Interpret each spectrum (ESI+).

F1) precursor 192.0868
> 69.0338 19 <C4H5O+ loss of C3H9NO4>
> 95.0491 23 <C6H7O+ loss of CH7NO4>
> 96.0443 28 <C5H6NO+ loss of C2H8O4>
> 98.0965 18
> 102.0549 16 <C4H8NO2+ loss of C3H6O3>
> 111.0441 31 <C6H7O2+ loss of CH7NO3>
> 114.0551 17 <C5H8NO2+ loss of C2H6O3>
> 114.0914 17 <C6H12NO+ loss of CH2O4>
> 124.0395 58 <C6H6NO2+ loss of CH8O3>
> 128.0706 16 <C6H10NO2+ loss of CH2O2 + H2O>
> 129.0548 23 <C6H9O3+ loss of CH5NO2>
> 134.0966 25
> 138.0551 20 <C7H8NO2+ loss of 3 H2O>
> 139.0392 42 <C7H7O3+ loss of 2 H2O + NH3>
> 146.1177 17
> 148.0758 20
> 156.0656 22 <C7H10NO3+ loss of 2 H2O>
> 170.9731 20
> 174.0762 73 <C7H12NO4+ loss of H2O>
> 174.1490 27
> 176.0921 20
> 192.0871 100 <C7H14NO5+ (precursor)>
Which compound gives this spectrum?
Likely formula C7H13NO5 ([M+H]+, ion C7H14NO5+). Elutes at 18 s.
Chance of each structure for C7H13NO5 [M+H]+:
1,3,4,5-tetrahydroxycyclohexane-1-carboxamide, NC(=O)C1(O)CC(O)C(O)C(O)C1 (15%)
other (85%)

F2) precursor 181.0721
> 55.0547 3 <C4H7+ loss of C3H2N4O2>
> 72.0810 2
> 72.9373 3
> 80.0496 11 <C5H6N+ loss of C2H3N3O2>
> 86.0601 11 <C4H8NO+ loss of C3HN3O>
> 87.0441 23 <C4H7O2+ loss of C3H2N4>
> 96.0443 26 <C5H6NO+ loss of C2H3N3O>
> 101.0597 7
> 113.9638 22
> 124.0395 5 <C6H6NO2+ loss of CH3N3>
> 124.0507 14 <C5H6N3O+ loss of C2H3NO>
> 131.9744 5
> 136.0759 10
> 138.0664 11 <C6H8N3O+ loss of HNCO>
> 141.9587 6
> 142.0612 9 <C5H8N3O2+ loss of C2HN>
> 159.0131 5
> 159.9691 4
> 164.0705 5
> 165.0546 2
> 168.0404 2
> 181.0721 100 <C7H9N4O2+ (precursor)>
Best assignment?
Likely Theophylline, Cn1c(=O)c2[nH]cnc2n(C)c1=O (C7H8N4O2, [M+H]+). Class: Imidazopyrimidines. This scan alone may not settle the call. Elutes at 18 s.
Chance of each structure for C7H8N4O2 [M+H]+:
Theophylline, Cn1c(=O)c2[nH]cnc2n(C)c1=O (80%)
Paraxanthine, Cn1c(O)nc2ncn(C)c2c1=O (6%)
other (14%)

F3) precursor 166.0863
> 55.0547 1 <C4H7+ loss of C5H5NO2>
> 57.0339 1 <C3H5O+ loss of C6H7NO>
> 72.0810 10
> 73.0650 1 <C4H9O+ loss of C5H3NO>
> 75.0442 1 <C3H7O2+ loss of C6H5N>
> 80.0496 4 <C5H6N+ loss of C4H6O2>
> 84.9597 11
> 87.0441 3 <C4H7O2+ loss of C5H5N>
> 96.0443 14 <C5H6NO+ loss of C4H6O>
> 102.9703 2
> 110.0601 1 <C6H8NO+ loss of C3H4O>
> 121.0887 2 <C8H11N+•>
> 122.0601 2 <C7H8NO+ loss of C2H4O>
> 123.0679 1
> 125.0711 1
> 139.0981 1
> 144.9976 1
> 148.0758 2 <C9H10NO+ loss of H2O>
> 149.0710 1
> 150.0550 9 <C8H8NO2+ loss of CH4>
> 151.0628 1
> 166.0863 100 <C9H12NO2+ (precursor)>
What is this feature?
Likely formula C9H11NO2 ([M+H]+, ion C9H12NO2+). Elutes at 18 s.
Chance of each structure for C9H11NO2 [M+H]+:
4-(Dimethylamino)benzoic acid, CN(C)c1ccc(C(=O)O)cc1 (17%)
other (83%)

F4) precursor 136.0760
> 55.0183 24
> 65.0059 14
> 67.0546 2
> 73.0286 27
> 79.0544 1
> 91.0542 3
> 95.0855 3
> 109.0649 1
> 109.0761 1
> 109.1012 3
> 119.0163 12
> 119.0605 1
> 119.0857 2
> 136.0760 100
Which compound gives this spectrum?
Composition C8H10NO+; not identified further. This scan alone may not settle the call. Elutes at 18 s.

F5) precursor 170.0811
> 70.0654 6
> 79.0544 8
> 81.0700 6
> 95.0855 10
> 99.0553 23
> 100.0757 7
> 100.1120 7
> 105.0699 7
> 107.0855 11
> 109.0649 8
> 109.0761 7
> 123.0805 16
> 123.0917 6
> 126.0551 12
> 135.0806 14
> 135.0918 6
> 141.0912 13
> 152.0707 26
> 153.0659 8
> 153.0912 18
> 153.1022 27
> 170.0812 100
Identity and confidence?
Likely formula C8H11NO3 ([M+H]+, ion C8H12NO3+). Elutes at 19 s.

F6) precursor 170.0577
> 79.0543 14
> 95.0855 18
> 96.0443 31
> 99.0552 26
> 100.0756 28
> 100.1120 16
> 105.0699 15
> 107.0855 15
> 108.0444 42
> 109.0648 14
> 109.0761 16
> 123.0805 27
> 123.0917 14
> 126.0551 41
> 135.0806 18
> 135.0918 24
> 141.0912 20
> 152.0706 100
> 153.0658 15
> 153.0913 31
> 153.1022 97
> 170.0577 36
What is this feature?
By mass alone: 126.0551 C6H8NO2+, 109.0648 C7H9O+, 108.0444 C6H6NO+, 105.0699 C8H9+, 99.0552 C4H7N2O+, 96.0443 C5H6NO+, 79.0543 C6H7+. No confident formula. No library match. Elutes at 17 s.

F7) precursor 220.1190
> 110.0601 9 <C6H8NO+ loss of C4H6N4>
> 111.0634 1
> 126.0551 1
> 136.0620 1 <C5H6N5+ loss of C5H8O>
> 138.0551 1
> 146.0813 4
> 148.0618 8 <C6H6N5+ loss of C4H8O>
> 149.0651 1
> 160.0616 12 <C7H6N5+ loss of C3H8O>
> 161.0650 1
> 185.0814 1 <C10H9N4+ loss of H2O + NH3>
> 202.1089 13 <C10H12N5+ loss of H2O>
> 203.1127 1
> 220.1191 100 <C10H14N5O+ (precursor)>
Identity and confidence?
Tentatively Zeatin, CC(=CCNc1nc[nH]c2ncnc1-2)CO or a related isomer (C10H13N5O, [M+H]+). Elutes at 17 s.
Chance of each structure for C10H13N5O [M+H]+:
3-ethyl-1-(7H-purin-6-yl)azetidin-3-ol, CCC1(O)CN(c2ncnc3nc[nH]c23)C1 (12%)
Zeatin, CC(=CCNc1nc[nH]c2ncnc1-2)CO (12%)
CC1(C)OC1CNc1ncnc2nc[nH]c12 (in silico) (4%)
other (72%)

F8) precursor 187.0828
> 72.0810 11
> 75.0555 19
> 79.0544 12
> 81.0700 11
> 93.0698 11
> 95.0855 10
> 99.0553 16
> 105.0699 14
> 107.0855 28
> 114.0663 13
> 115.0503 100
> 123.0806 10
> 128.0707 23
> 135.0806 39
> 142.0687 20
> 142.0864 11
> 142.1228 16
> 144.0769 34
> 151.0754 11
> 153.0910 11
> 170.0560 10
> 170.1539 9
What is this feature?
Ion formula probably C6H11N4O3+. Elutes at 20 s.

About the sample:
Sample origin: Homo sapiens
Acquired on: Q Exactive
Study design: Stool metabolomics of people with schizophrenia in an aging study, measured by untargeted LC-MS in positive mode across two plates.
Material: stool
Method: positive mode, Q Exactive
Clinical group: schizophrenia
Data set: Schizophrenia and aging study
